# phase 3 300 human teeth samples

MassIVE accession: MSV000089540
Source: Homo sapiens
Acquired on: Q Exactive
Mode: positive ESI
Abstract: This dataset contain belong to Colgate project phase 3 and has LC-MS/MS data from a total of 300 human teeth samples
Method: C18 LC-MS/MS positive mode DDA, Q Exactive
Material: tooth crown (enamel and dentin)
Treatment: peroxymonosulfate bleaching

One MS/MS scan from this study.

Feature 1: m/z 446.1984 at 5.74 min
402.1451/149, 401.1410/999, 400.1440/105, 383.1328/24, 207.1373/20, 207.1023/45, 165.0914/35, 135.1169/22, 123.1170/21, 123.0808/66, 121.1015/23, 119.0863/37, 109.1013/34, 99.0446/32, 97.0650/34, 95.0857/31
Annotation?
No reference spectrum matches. No confident formula. Mass differences fit C2H7N to 401.1410.
